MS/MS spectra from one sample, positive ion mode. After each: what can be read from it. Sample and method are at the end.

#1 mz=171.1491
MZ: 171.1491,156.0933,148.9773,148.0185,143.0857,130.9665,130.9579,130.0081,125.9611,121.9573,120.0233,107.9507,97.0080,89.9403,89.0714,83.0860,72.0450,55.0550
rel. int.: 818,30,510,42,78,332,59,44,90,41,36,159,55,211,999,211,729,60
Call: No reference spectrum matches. No formula scored well. Fragments with one fitting formula: 89.0714 C3H9N2O+, 83.0860 C6H11+, 72.0450 C3H6NO+, 55.0550 C4H7+. Observed at 4.6 min.

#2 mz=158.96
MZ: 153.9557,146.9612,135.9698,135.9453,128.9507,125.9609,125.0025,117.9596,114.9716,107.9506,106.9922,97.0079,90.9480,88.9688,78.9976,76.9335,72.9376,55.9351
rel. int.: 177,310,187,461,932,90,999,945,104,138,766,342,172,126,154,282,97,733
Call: Likely calcium adduct ion: CaC4H2NO2Na+. Estimated probability 0.69. Observed at 4.6 min.

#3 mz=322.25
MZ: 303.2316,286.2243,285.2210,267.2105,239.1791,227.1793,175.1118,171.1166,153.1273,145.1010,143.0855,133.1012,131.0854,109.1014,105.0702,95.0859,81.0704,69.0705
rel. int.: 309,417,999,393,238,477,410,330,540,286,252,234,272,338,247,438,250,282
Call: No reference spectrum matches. No formula scored well. Fragments with one fitting formula: 171.1166 C13H15+, 145.1010 C11H13+, 143.0855 C11H11+, 131.0854 C10H11+, 109.1014 C8H13+, 105.0702 C8H9+, 95.0859 C7H11+, 81.0704 C6H9+, 69.0705 C5H9+. Observed at 4.7 min.

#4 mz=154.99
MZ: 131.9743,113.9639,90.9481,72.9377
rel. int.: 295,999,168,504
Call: Likely inorganic or metal-containing ion. Estimated probability 0.80. Observed at 4.7 min.

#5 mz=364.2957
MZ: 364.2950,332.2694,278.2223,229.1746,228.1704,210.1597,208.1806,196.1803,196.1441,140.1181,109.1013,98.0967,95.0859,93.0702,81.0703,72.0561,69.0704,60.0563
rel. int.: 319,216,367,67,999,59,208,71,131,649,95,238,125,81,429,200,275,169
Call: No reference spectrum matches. No formula scored well. Fragments with one fitting formula: 140.1181 C7H14N3+, 109.1013 C8H13+, 98.0967 C6H12N+, 95.0859 C7H11+, 93.0702 C7H9+, 81.0703 C6H9+, 69.0704 C5H9+. Observed at 4.7 min.

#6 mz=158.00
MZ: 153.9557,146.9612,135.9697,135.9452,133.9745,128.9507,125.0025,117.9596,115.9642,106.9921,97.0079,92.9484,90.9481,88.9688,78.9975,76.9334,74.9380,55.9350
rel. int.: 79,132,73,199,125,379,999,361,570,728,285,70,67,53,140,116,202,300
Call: Likely inorganic or metal-containing ion. Estimated probability 0.80. Observed at 4.7 min.

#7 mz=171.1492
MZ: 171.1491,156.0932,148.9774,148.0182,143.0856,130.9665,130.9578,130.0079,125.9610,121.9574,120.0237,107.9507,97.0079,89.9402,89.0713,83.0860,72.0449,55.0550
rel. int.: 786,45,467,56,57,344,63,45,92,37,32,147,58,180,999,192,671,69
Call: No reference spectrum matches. No formula scored well. Fragments with one fitting formula: 89.0713 C3H9N2O+, 83.0860 C6H11+, 72.0449 C3H6NO+, 55.0550 C4H7+. Observed at 4.7 min.

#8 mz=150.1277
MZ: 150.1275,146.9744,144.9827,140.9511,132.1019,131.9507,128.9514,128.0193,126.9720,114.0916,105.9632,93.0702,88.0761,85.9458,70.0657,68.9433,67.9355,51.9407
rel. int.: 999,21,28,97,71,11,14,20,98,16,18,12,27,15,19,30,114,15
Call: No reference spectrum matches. No formula scored well. Fragments with one fitting formula: 93.0702 C7H9+, 70.0657 C4H8N+. Observed at 4.7 min.

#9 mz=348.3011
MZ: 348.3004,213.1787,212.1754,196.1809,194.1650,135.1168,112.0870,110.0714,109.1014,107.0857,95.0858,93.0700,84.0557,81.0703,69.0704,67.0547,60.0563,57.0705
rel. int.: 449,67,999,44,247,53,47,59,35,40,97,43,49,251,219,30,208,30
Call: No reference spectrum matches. No formula scored well. Fragments with one fitting formula: 110.0714 C5H8N3+, 95.0858 C7H11+, 81.0703 C6H9+, 69.0704 C5H9+. Observed at 4.7 min.

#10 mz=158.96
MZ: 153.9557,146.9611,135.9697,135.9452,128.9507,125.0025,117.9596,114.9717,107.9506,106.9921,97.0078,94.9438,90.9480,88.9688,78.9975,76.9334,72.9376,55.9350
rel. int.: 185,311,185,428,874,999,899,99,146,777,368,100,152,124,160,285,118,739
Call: Likely calcium adduct ion: CaC4H2NO2Na+. Estimated probability 0.69. Observed at 4.7 min.

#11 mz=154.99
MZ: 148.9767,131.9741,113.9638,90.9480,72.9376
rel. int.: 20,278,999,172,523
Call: Likely inorganic or metal-containing ion. Estimated probability 0.80. Observed at 4.7 min.

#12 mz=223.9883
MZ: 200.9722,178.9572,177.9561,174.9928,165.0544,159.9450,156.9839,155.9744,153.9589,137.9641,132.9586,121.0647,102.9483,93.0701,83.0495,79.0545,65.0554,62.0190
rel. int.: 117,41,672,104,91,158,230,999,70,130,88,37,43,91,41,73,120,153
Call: Likely inorganic or metal-containing ion. Estimated probability 0.80. Observed at 4.7 min.

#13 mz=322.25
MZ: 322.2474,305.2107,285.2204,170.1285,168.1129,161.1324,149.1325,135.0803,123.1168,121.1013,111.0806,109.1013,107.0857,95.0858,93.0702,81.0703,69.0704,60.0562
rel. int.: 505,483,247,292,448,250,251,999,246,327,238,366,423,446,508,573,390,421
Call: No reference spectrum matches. No formula scored well. Fragments with one fitting formula: 170.1285 C8H16N3O+, 168.1129 C8H14N3O+, 161.1324 C12H17+, 149.1325 C11H17+, 123.1168 C9H15+, 111.0806 C7H11O+, 109.1013 C8H13+, 107.0857 C8H11+, 95.0858 C7H11+, 93.0702 C7H9+, 81.0703 C6H9+, 69.0704 C5H9+. Observed at 4.7 min.

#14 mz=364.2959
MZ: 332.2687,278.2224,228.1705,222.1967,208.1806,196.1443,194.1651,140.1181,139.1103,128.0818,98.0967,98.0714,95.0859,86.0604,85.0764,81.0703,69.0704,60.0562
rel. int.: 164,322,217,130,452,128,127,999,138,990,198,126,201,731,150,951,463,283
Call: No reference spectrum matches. No formula scored well. Fragments with one fitting formula: 140.1181 C7H14N3+, 128.0818 C5H10N3O+, 98.0967 C6H12N+, 98.0714 C4H8N3+, 95.0859 C7H11+, 86.0604 C4H8NO+, 85.0764 C4H9N2+, 81.0703 C6H9+, 69.0704 C5H9+. Observed at 4.7 min.

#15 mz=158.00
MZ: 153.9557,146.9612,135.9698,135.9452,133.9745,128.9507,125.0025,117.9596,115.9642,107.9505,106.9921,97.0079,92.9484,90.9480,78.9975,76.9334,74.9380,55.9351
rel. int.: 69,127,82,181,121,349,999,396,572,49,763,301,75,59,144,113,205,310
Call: Likely inorganic or metal-containing ion. A better scan would help confirm this. Estimated probability 0.78. Observed at 4.7 min.

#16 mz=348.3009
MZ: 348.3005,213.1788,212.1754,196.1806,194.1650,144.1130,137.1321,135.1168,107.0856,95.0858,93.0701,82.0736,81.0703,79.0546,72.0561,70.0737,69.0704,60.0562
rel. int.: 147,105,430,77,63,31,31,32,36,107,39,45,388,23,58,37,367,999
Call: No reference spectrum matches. No formula scored well. Fragments with one fitting formula: 95.0858 C7H11+, 81.0703 C6H9+, 69.0704 C5H9+. Observed at 4.7 min.

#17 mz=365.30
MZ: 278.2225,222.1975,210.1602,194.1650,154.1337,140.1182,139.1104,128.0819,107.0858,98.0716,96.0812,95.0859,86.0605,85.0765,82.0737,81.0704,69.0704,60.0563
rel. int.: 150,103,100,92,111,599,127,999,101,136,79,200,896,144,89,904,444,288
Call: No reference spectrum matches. No formula scored well. Fragments with one fitting formula: 154.1337 C8H16N3+, 140.1182 C7H14N3+, 128.0819 C5H10N3O+, 107.0858 C8H11+, 98.0716 C4H8N3+, 96.0812 C6H10N+, 95.0859 C7H11+, 86.0605 C4H8NO+, 85.0765 C4H9N2+, 81.0704 C6H9+, 69.0704 C5H9+. Observed at 4.7 min.

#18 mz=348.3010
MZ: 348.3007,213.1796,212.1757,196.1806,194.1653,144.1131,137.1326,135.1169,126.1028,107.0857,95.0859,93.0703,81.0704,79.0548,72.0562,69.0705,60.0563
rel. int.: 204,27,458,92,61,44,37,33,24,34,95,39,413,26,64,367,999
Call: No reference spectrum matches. No formula scored well. Fragments with one fitting formula: 95.0859 C7H11+, 81.0704 C6H9+, 69.0705 C5H9+. Observed at 4.8 min.

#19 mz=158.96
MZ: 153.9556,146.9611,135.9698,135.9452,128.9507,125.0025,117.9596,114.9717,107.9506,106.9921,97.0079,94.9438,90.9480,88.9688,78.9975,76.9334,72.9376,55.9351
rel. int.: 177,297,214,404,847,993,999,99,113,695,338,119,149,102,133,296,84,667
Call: Likely calcium adduct ion: CaC4H2NO2Na+. Estimated probability 0.69. Observed at 4.8 min.

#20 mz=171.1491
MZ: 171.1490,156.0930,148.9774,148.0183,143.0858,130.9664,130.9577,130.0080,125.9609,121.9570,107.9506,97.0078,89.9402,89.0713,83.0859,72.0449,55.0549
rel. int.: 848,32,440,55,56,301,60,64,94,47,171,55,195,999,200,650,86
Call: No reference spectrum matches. No formula scored well. Fragments with one fitting formula: 89.0713 C3H9N2O+, 83.0859 C6H11+, 72.0449 C3H6NO+, 55.0549 C4H7+. Observed at 4.8 min.

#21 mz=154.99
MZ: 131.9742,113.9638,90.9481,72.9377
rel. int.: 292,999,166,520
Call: Likely inorganic or metal-containing ion. Estimated probability 0.80. Observed at 4.8 min.

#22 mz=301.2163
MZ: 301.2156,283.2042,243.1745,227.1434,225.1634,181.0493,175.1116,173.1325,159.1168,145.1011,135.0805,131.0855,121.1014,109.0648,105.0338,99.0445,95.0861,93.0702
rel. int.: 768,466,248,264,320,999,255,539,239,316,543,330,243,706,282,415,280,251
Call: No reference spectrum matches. No formula scored well. Fragments with one fitting formula: 173.1325 C13H17+, 159.1168 C12H15+, 145.1011 C11H13+, 135.0805 C9H11O+, 131.0855 C10H11+, 109.0648 C7H9O+, 99.0445 C5H7O2+, 95.0861 C7H11+, 93.0702 C7H9+. Observed at 4.8 min.

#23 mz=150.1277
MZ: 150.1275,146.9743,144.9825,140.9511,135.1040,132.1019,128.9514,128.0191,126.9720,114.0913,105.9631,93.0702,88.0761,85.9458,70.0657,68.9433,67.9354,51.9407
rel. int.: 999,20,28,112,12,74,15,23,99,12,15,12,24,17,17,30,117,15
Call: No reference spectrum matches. No formula scored well. Fragments with one fitting formula: 93.0702 C7H9+, 70.0657 C4H8N+. Observed at 4.8 min.

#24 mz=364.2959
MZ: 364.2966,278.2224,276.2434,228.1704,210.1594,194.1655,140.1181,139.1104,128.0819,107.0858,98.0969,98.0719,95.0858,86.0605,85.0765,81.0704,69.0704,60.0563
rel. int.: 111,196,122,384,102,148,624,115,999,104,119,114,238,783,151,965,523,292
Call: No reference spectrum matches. No formula scored well. Fragments with one fitting formula: 140.1181 C7H14N3+, 128.0819 C5H10N3O+, 107.0858 C8H11+, 98.0969 C6H12N+, 95.0858 C7H11+, 86.0605 C4H8NO+, 85.0765 C4H9N2+, 81.0704 C6H9+, 69.0704 C5H9+. Observed at 4.8 min.

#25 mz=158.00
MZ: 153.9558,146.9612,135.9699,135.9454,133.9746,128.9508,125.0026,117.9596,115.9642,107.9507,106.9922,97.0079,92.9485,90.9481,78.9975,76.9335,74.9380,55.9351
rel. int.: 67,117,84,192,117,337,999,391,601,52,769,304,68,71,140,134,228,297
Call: Likely inorganic or metal-containing ion. A better scan would help confirm this. Estimated probability 0.78. Observed at 4.8 min.

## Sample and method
Organism or sample type: Euphorbiaceae
Mass spectrometer: Q-Exactive Plus
Preparation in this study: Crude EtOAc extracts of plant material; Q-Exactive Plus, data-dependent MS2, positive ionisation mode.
Material: plant crude extract
Extract: ethyl acetate
Setting: New Caledonia
Method: Q-Exactive Plus, ddMS2, positive mode
Study: New Caledonian Euphorbiaceae part1
Repository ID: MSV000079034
